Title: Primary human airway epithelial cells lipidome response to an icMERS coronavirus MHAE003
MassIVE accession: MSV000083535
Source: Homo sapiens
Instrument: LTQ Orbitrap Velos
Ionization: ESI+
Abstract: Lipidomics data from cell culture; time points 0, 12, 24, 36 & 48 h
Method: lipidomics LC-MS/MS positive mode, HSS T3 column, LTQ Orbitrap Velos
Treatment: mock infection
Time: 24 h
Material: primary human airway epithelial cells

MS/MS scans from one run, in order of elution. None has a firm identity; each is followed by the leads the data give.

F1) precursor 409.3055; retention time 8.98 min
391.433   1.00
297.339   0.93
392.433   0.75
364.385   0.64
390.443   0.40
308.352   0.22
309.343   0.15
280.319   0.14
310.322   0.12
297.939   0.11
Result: Ion formula probably C23H41N2O4+. A better scan would help confirm this. Some main peaks are unassigned, so the spectrum may be mixed.

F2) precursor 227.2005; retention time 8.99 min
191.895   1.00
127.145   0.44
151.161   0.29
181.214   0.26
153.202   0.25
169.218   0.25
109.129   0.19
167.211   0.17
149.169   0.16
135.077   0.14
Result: Composition C14H27O2+; not identified further. A better scan would help confirm this. Some main peaks are unassigned, so the spectrum may be mixed.

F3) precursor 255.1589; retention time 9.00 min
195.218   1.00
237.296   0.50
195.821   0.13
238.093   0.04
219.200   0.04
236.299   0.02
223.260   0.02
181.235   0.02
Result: Composition C14H23O4+; not identified further. A better scan would help confirm this. Some main peaks are unassigned, so the spectrum may be mixed.

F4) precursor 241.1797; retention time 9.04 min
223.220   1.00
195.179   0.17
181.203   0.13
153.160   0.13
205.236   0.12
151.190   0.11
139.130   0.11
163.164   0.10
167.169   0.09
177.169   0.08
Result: Composition C14H25O3+; not identified further. A better scan would help confirm this. Some main peaks are unassigned, so the spectrum may be mixed.

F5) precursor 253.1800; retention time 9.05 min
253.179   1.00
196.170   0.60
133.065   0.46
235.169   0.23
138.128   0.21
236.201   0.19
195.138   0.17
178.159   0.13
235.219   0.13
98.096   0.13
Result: Ion formula probably C15H25O3+. The call may need more than this one scan. (p = 0.63).
Peak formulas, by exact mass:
- 133.065 C9H9O+
- 195.138 C12H19O2+ (C3H6O lost)
- 235.169 C15H23O2+ (H2O lost)
- 253.179 C15H25O3+ precursor

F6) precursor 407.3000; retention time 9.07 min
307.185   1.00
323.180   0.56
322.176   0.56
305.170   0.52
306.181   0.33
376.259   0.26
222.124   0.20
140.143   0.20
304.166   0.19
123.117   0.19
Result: Ion formula probably C22H39N4O3+. A better scan would help confirm this.

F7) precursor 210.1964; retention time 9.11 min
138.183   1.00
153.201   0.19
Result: Composition C12H24N3+; not identified further. A better scan would help confirm this. Some main peaks are unassigned, so the spectrum may be mixed.

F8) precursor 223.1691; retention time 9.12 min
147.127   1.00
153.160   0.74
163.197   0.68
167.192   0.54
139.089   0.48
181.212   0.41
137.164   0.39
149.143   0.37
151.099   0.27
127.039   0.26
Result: Composition C14H23O2+; not identified further. A better scan would help confirm this. Some main peaks are unassigned, so the spectrum may be mixed.

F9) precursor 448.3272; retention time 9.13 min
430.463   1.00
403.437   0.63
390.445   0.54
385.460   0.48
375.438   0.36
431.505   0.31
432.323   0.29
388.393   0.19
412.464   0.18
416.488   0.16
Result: Ion formula probably C24H42N5O3+. Another ion of the same compound would help confirm this. Some main peaks are unassigned, so the spectrum may be mixed.

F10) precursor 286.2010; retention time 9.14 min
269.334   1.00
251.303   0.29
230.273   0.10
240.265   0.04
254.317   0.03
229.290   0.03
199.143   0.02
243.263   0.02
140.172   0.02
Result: Ion formula probably C15H28NO4+. A better scan would help confirm this. Some main peaks are unassigned, so the spectrum may be mixed.

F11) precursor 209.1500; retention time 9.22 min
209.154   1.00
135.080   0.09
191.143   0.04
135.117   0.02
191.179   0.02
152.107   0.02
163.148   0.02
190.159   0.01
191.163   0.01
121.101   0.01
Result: No annotation.

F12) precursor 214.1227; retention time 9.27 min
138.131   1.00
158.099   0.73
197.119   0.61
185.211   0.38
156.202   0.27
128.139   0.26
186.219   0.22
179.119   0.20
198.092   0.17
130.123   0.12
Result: Unassigned.

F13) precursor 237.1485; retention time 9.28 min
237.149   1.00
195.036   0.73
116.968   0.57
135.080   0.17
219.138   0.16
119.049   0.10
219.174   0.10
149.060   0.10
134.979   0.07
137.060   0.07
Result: Likely formula C14H20O3 ([M+H]+, ion C14H21O3+).

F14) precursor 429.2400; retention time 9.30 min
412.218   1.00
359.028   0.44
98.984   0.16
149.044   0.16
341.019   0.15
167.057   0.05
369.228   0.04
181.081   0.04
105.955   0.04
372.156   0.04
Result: Reads as siloxane background ion. A better scan would help confirm this. (p = 0.93)

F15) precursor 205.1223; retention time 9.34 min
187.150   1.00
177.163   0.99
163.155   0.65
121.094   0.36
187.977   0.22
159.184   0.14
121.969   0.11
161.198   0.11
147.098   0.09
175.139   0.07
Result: Ion formula probably C13H17O2+. A better scan would help confirm this. Some main peaks are unassigned, so the spectrum may be mixed.
